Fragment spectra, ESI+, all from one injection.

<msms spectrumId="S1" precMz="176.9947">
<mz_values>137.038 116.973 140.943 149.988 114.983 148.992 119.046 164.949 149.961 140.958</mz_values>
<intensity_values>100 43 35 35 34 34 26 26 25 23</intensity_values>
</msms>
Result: Precursor loses C2H4O2 to 116.973. RT 17.1 min.

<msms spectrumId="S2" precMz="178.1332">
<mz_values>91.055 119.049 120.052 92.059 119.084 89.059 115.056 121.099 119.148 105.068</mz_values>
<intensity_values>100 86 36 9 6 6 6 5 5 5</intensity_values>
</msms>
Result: Low-mass fragments fit 91.055 C7H7+. Commonly read as 91.055 (benzyl or tropylium), though other structures fit. RT 16.9 min.

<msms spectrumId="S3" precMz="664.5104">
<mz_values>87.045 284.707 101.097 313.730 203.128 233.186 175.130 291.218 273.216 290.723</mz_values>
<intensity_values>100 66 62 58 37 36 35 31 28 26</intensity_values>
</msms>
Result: Low-mass fragments fit 87.045 C4H7O2+. RT 15.8 min.

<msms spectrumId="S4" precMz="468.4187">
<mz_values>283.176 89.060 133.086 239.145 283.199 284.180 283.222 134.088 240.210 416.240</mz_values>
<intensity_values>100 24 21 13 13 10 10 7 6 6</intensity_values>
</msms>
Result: Low-mass fragments fit 89.060 C4H9O2+. Commonly read as 89.060 (polyethylene glycol unit), though other structures fit. RT 14.8 min.

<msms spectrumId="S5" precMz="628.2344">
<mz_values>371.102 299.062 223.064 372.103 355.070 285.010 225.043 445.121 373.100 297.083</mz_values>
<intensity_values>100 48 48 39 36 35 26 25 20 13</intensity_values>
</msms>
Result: Likely siloxane background ion. Confidence 0.95. RT 16.3 min.

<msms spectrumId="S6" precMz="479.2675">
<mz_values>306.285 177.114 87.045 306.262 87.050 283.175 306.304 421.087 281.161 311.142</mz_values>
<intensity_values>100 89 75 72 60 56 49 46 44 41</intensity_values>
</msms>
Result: Low-mass fragments fit 87.045 C4H7O2+. RT 15.6 min.

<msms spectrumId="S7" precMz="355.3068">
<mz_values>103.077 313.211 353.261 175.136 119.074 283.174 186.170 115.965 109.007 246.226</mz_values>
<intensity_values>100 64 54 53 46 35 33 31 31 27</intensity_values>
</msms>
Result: Unassigned. RT 15.0 min.

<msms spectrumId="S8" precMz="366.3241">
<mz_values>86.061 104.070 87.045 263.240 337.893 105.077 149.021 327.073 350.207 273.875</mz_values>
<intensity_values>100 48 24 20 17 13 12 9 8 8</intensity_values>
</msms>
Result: Low-mass fragments fit 104.070 C4H10NO2+, 87.045 C4H7O2+, 86.061 C4H8NO+. RT 14.6 min.

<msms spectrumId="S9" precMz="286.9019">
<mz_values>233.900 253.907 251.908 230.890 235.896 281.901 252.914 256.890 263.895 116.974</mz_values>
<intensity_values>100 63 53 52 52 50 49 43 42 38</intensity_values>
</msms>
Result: Precursor loses CH2O to 256.890, H2S to 252.914. RT 14.5 min.

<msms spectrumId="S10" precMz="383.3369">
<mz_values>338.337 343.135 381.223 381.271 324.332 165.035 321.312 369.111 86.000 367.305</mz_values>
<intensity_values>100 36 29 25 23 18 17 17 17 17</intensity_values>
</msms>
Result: Unknown. RT 16.1 min.

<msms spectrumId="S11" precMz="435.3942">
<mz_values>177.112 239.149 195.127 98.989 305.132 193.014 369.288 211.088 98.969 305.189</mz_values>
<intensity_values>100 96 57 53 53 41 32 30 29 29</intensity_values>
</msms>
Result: Not annotated. RT 15.5 min.

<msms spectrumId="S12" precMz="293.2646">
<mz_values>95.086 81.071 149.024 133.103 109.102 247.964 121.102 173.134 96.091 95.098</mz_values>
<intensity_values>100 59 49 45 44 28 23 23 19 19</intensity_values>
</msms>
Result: Low-mass fragments fit 81.071 C6H9+. RT 14.8 min.

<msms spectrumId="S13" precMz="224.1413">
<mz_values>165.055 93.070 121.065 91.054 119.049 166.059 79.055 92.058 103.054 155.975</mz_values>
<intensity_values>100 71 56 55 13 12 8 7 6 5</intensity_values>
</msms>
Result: Tentative formulas, best first: C11H18N3O2+ (score 0.28, explains 84%). RT 16.9 min.

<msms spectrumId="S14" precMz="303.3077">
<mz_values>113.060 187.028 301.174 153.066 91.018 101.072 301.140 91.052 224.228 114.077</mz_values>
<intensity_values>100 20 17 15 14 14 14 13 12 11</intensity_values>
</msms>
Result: Low-mass fragments fit 101.072 C4H9N2O+. RT 15.7 min.

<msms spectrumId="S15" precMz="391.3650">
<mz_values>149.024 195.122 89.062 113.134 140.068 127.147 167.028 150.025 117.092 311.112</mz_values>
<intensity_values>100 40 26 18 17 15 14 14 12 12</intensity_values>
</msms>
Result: Low-mass fragments fit 127.147 C9H19+, 113.134 C8H17+. RT 15.5 min.

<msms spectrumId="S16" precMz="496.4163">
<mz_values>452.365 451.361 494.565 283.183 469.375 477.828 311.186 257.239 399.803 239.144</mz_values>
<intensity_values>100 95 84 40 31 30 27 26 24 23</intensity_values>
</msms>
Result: No annotation. RT 15.3 min.

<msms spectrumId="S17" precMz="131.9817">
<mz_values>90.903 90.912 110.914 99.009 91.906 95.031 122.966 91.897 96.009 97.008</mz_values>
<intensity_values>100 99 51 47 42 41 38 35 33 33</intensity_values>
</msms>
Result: Unknown. RT 17.0 min.

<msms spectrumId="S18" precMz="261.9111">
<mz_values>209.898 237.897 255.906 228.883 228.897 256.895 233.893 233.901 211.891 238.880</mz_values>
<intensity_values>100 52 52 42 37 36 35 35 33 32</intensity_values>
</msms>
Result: No confident match or formula. RT 14.7 min.

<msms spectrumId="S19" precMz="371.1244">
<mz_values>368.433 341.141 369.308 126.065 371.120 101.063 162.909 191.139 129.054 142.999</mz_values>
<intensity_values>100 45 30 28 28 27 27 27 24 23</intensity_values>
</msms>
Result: Unknown. RT 16.3 min.

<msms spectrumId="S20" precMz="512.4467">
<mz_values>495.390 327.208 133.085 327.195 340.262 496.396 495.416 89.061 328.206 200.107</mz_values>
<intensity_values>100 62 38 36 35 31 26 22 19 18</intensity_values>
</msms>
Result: Tentative composition C34H58NO2+. This scan alone may not settle the call. Much of the strong signal is not assigned to this ion. RT 14.9 min.

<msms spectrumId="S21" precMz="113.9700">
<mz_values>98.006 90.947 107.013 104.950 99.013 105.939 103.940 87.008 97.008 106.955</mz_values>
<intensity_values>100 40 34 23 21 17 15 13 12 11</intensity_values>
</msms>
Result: Likely inorganic or metal-containing ion. This scan alone may not settle the call. Confidence 0.78. RT 17.0 min.

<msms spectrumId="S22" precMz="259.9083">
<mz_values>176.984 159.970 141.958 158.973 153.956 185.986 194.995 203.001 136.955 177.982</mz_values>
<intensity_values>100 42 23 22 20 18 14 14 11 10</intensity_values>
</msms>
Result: Likely inorganic or metal-containing ion. Confidence 0.80. RT 17.1 min.

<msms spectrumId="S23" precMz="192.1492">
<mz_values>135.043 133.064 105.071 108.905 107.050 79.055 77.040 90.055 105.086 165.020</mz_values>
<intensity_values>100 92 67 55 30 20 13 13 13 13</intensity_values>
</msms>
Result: Low-mass fragments fit 79.055 C6H7+. RT 15.2 min.

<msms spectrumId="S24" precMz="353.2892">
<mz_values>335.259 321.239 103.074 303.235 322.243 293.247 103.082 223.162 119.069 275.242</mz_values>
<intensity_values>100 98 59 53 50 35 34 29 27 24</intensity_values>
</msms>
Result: Precursor loses CH5N to 322.243, C6H6 to 275.242. Low-mass fragments fit 119.069 C5H11O3+. RT 16.4 min.

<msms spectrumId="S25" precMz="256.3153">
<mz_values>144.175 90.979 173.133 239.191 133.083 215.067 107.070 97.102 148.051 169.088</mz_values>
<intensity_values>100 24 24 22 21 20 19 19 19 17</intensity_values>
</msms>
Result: Unknown. RT 15.8 min.

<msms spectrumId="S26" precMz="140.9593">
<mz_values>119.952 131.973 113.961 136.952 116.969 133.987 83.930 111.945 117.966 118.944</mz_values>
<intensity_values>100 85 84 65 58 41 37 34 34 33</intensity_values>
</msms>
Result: No annotation. RT 17.1 min.

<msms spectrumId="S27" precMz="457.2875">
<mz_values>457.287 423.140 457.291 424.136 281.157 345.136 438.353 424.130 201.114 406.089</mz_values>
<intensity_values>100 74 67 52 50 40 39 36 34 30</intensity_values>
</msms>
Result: Not annotated. RT 15.6 min.

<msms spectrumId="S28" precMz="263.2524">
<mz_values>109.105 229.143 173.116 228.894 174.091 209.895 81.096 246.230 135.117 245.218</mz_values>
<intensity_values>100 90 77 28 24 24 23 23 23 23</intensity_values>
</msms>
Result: No annotation. RT 15.0 min.

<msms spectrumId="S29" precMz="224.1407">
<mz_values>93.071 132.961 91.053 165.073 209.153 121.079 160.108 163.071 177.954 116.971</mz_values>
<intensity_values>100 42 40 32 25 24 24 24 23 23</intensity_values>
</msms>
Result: Low-mass fragments fit 93.071 C7H9+. RT 16.0 min.

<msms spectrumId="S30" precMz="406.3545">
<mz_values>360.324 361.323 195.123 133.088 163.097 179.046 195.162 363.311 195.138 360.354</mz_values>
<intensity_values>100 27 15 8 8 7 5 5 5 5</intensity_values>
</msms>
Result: Tentative formulas, best first: C22H48NO5+ (score 0.29, explains 63%). RT 15.8 min.
